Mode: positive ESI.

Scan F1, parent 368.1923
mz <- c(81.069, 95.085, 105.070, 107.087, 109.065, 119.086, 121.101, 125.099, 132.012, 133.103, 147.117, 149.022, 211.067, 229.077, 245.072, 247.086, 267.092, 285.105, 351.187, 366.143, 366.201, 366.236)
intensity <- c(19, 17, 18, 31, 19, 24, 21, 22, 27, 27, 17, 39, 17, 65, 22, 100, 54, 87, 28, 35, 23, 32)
assignment <- c("C6H9+", "C7H11+", "C8H9+", "C8H11+", "C7H9O+", "C9H11+", "C9H13+", NA, "C4H6NO2S+", "C10H13+", "C11H15+", "C8H5O3+", NA, NA, NA, NA, NA, NA, NA, NA, NA, NA)
Interpretation: Likely formula C19H29NO4S ([M+H]+, ion C19H30NO4S+). This scan alone may not settle the call. Estimated probability 0.78. Observed at 296 s.

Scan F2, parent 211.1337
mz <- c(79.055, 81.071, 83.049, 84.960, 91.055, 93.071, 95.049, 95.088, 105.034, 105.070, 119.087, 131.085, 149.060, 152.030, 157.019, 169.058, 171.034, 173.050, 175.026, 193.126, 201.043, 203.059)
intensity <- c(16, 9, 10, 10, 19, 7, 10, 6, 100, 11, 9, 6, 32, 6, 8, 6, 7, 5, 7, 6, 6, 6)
assignment <- c("C6H7+ loss of C6H12O3", "C6H9+ loss of C6H10O3", "C5H7O+ loss of C7H12O2", NA, "C7H7+ loss of C5H12O3", "C7H9+ loss of C5H10O3", "C6H7O+ loss of C6H12O2", "C7H11+ loss of C5H8O3", "C7H5O+ loss of C5H14O2", "C8H9+ loss of C4H10O3", "C9H11+ loss of C3H8O3", "C10H11+ loss of C2H8O3", "C9H9O2+ loss of C3H10O", NA, NA, NA, NA, NA, NA, NA, NA, NA)
Interpretation: Likely formula C12H18O3 ([M+H]+, ion C12H19O3+). Estimated probability 0.77. Observed at 299 s.

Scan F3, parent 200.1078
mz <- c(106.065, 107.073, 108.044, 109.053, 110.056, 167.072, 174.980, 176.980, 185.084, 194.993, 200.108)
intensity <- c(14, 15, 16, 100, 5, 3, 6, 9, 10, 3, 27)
assignment <- c("C7H8N+ loss of C6H6O", NA, "C6H6NO+ loss of C7H8", NA, NA, NA, NA, NA, NA, NA, "precursor")
Interpretation: Tentatively 3-(4-methylanilino)phenol, Cc1ccc(Nc2cccc(O)c2)cc1 or a related isomer (C13H13NO, [M+H]+). Estimated probability 0.50. Observed at 302 s.

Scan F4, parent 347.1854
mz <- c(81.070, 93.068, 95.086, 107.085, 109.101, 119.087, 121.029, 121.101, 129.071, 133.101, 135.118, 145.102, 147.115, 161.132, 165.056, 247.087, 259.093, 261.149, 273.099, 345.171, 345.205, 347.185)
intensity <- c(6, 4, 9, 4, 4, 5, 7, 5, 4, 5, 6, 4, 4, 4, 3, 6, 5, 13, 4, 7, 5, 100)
assignment <- c("C6H9+", NA, "C7H11+", "C8H11+", "C8H13+", "C9H11+", "C7H5O2+", "C9H13+", "C10H9+", "C10H13+", "C10H15+", "C11H13+", NA, "C12H17+ loss of C8H10O5", "C9H9O3+ loss of C11H18O2", NA, NA, "C16H21O3+ loss of C4H6O2", NA, NA, NA, "precursor")
Interpretation: Ion formula probably C20H27O5+. This scan alone may not settle the call. Estimated probability 0.71. Observed at 305 s.

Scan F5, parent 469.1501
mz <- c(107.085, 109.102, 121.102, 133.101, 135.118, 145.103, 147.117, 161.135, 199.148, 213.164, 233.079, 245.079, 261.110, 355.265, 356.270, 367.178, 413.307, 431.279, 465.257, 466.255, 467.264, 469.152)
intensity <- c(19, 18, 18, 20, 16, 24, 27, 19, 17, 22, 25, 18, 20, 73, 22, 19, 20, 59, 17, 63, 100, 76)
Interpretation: Ion formula probably C23H26NaO9+. This scan alone may not settle the call. Observed at 309 s.

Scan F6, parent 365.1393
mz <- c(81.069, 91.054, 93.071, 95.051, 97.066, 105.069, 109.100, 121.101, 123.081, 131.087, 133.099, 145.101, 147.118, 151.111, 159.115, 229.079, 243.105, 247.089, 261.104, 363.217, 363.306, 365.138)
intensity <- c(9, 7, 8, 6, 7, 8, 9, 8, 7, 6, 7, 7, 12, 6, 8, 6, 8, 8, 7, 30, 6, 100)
assignment <- c(NA, "C7H7+", "C7H9+", "C6H7O+", "C6H9O+", NA, NA, NA, "C8H11O+", "C10H11+", NA, NA, "C11H15+", NA, NA, NA, NA, NA, NA, NA, NA, "precursor")
Interpretation: Ion formula probably C20H22NaO5+. This ion alone may not settle the call. Estimated probability 0.89. Observed at 319 s.

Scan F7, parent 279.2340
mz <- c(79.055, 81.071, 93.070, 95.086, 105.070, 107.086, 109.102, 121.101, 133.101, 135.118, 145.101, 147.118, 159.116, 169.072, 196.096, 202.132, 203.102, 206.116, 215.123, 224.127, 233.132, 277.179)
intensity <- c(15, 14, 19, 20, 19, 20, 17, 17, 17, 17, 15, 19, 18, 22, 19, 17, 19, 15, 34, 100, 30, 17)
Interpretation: Ion formula probably C18H31O2+. Some main peaks are unassigned, so the spectrum may be mixed. Observed at 323 s.

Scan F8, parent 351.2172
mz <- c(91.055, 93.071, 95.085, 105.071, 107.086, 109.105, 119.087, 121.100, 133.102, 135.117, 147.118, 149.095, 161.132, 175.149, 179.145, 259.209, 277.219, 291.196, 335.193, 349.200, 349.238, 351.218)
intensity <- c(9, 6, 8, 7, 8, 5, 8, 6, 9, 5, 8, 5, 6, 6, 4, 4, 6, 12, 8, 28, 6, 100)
assignment <- c("C7H7+", "C7H9+", "C7H11+", "C8H9+", "C8H11+", NA, "C9H11+", "C9H13+", "C10H13+", "C10H15+", "C11H15+", "C10H13O+", "C12H17+ loss of C8H14O5", "C13H19+ loss of C7H12O5", "C12H19O+ loss of C8H12O4", "C18H27O+ loss of C2H4O4", "C18H29O2+ loss of C2H2O3", "C18H27O3+ loss of C2H4O2", NA, NA, NA, "precursor")
Interpretation: Ion formula probably C20H31O5+. Estimated probability 0.69. Observed at 330 s.

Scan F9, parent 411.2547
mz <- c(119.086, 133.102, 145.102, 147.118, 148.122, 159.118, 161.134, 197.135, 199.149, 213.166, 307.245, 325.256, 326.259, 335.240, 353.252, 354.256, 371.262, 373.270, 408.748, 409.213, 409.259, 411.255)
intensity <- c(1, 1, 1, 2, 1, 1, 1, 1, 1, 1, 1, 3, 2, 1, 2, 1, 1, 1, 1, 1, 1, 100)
assignment <- c("C9H11+", "C10H13+", "C11H13+", "C11H15+", NA, "C12H15+", "C12H17+", "C15H17+", "C15H19+", "C16H21+ loss of C8H15NaO4", "C23H31+ loss of CH5NaO4", "C23H33O+ loss of CH3NaO3", NA, NA, "C24H33O2+ loss of H3NaO2", NA, "C24H35O3+ loss of HNaO", NA, NA, NA, NA, "precursor")
Interpretation: Tentatively 3,12-Diketocholanic acid, CC(CCC(=O)O)C1CCC2C3CCC4CC(=O)CCC4(C)C3CC(=O)C12C or a related isomer (C24H36O4, [M+Na]+). Likely class: Steroids and steroid derivatives. This scan alone may not settle the call. Estimated probability 0.50. Observed at 343 s.
Candidates for C24H36O4 [M+Na]+, with the chance of each: 3,12-Diketocholanic acid, CC(CCC(=O)O)C1CCC2C3CCC4CC(=O)CCC4(C)C3CC(=O)C12C: 36% | 3,7-Diketocholanic acid, CC(CCC(=O)O)C1CCC2C3C(=O)CC4CC(=O)CCC4(C)C3CCC12C: 5% | something else: 59%

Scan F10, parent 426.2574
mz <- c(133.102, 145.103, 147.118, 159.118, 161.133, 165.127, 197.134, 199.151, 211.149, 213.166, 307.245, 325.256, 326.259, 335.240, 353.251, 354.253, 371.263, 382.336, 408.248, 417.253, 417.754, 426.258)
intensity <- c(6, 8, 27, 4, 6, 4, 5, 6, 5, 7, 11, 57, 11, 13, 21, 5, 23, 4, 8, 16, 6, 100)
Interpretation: Losses from the precursor: H2O to 408.248. Ranked ion formulas (unconfirmed): C27H37ClNO+ (score 0.27, explains 87%). Observed at 344 s.

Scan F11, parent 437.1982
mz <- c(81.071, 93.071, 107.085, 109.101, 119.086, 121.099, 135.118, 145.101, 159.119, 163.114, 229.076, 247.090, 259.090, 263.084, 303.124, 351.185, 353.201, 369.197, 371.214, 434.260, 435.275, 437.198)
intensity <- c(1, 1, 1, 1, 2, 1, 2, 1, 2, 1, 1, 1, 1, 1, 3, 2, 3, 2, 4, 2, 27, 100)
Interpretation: Ion formula probably C24H30NaO6+. This scan alone may not settle the call. Observed at 346 s.

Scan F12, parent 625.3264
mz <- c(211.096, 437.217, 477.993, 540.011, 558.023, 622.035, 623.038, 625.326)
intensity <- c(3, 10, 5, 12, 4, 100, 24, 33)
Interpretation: Ion formula probably C30H50NaO12+. This ion alone may not settle the call. Some main peaks are unassigned, so the spectrum may be mixed. Observed at 348 s.

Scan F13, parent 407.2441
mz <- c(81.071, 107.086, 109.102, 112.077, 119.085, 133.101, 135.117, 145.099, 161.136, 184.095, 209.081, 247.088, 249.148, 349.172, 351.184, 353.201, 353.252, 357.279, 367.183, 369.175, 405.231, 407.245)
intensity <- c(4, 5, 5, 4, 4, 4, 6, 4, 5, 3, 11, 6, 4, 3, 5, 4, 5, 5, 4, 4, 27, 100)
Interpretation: Low-mass fragments fit 109.102 C8H13+, 107.086 C8H11+. Observed at 352 s.

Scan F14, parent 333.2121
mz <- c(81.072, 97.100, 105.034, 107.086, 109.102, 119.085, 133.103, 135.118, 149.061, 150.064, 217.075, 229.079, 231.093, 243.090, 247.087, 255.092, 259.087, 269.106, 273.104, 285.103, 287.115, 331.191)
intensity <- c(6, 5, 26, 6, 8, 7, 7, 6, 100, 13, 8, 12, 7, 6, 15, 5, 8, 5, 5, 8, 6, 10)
assignment <- c("C6H9+", "C7H13+", "C7H5O+", "C8H11+", "C8H13+", "C9H11+", "C10H13+", "C10H15+ loss of C10H14O4", "C9H9O2+ loss of C11H20O2", NA, NA, NA, NA, NA, NA, NA, NA, NA, NA, NA, NA, NA)
Interpretation: Ion formula probably C20H29O4+. This scan alone may not settle the call. Estimated probability 0.78. Observed at 353 s.

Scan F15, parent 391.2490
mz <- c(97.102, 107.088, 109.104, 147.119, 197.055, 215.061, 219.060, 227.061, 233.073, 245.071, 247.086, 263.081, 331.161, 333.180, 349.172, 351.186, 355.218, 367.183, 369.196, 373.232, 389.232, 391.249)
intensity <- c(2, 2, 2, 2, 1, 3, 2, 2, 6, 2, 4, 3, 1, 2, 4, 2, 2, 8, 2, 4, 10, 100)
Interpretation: Ion formula probably C21H36NaO5+. This ion alone may not settle the call. Observed at 374 s.

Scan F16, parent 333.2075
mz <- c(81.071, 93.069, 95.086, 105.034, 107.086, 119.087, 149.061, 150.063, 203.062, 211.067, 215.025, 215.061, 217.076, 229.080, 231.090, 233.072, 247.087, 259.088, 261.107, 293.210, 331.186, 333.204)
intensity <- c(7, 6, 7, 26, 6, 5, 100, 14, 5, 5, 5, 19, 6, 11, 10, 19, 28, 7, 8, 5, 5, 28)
assignment <- c("C6H9+", "C7H9+", "C7H11+", "C7H5O+", "C8H11+", "C9H11+", "C9H9O2+ loss of C11H20O2", NA, NA, NA, NA, NA, NA, NA, NA, NA, NA, NA, NA, NA, NA, "precursor")
Interpretation: Ion formula probably C20H29O4+. This scan alone may not settle the call. Estimated probability 0.78. Observed at 375 s.

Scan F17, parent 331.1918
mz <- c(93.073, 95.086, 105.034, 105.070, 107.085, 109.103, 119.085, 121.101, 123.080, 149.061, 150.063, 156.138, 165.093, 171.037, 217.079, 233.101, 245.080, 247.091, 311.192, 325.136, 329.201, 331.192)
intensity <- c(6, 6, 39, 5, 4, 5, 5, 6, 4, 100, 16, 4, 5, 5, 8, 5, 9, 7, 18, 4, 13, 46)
assignment <- c(NA, "C7H11+", "C7H5O+", NA, NA, "C8H13+", NA, "C9H13+", NA, "C9H9O2+ loss of C9H19NaO2", NA, NA, "C10H13O2+ loss of C8H15NaO2", NA, NA, NA, "C12H14NaO4+ loss of C6H14", NA, NA, NA, NA, "precursor")
Interpretation: Likely formula C18H28O4 ([M+Na]+, ion C18H28NaO4+). This ion alone may not settle the call. Estimated probability 0.90. Observed at 387 s.

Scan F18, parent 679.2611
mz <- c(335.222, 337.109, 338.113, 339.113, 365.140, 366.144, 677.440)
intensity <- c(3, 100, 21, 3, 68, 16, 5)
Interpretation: Ranked ion formulas (unconfirmed): C26H48O18P+ (score 0.12, explains 90%). Observed at 396 s.

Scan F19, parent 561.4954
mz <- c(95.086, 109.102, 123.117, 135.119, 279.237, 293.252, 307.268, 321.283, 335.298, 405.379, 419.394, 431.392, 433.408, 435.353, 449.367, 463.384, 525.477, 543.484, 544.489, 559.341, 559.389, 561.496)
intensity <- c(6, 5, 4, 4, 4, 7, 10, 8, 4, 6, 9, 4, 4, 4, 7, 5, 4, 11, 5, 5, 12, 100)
assignment <- c("C7H11+", "C8H13+", "C9H15+", "C10H15+", NA, "C19H33O2+", NA, "C21H37O2+", "C22H39O2+", "C27H49O2+ loss of C9H16O2", "C28H51O2+ loss of C8H14O2", "C29H51O2+ loss of C7H14O2", "C29H53O2+ loss of C7H12O2", "C27H47O4+ loss of C9H18", "C28H49O4+ loss of C8H16", "C29H51O4+ loss of C7H14", NA, "C36H63O3+ loss of H2O", NA, NA, NA, "precursor")
Interpretation: Ion formula probably C36H65O4+. Likely class: Fatty Acyls. Estimated probability 0.76. Observed at 408 s.

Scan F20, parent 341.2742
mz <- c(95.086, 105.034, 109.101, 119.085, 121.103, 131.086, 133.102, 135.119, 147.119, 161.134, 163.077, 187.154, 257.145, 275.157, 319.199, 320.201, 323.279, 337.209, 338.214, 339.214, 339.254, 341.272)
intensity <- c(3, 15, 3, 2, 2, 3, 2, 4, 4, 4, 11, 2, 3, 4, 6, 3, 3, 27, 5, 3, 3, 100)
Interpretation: Low-mass fragments fit 135.119 C10H15+, 121.103 C9H13+. Observed at 414 s.

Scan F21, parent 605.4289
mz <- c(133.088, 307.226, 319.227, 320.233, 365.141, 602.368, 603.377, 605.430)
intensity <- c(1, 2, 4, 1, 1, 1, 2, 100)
assignment <- c("C6H13O3+", NA, NA, NA, "C13H26NaO10+", NA, NA, "precursor")
Interpretation: [M+Na]+ of C30H62O10: Polidocanol, CCCCCCCCCCCCOCCOCCOCCOCCOCCOCCOCCOCCOCCO, or an isomer much like it. This scan alone may not settle the call. Estimated probability 0.91. Observed at 422 s.
Candidates for C30H62O10 [M+Na]+, with the chance of each: Polidocanol, CCCCCCCCCCCCOCCOCCOCCOCCOCCOCCOCCOCCOCCO: 91% | something else: 9%

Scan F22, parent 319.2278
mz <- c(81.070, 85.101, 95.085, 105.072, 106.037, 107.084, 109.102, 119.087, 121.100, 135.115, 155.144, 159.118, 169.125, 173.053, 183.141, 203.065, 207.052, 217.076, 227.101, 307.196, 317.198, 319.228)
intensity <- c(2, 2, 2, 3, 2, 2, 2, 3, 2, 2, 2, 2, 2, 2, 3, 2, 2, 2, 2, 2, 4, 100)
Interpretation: The ion is C18H32NaO3+. This ion alone may not settle the call. Observed at 423 s.

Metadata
Sample origin: Homo sapiens
Mass spectrometer: impact
Material: feces
Clinical group: type 1 diabetes
Method: C18 reverse phase, positive ESI, Bruker Maxis Impact
Extract: methanol-water (1:1)
Project: SEED Grants - - Fecal
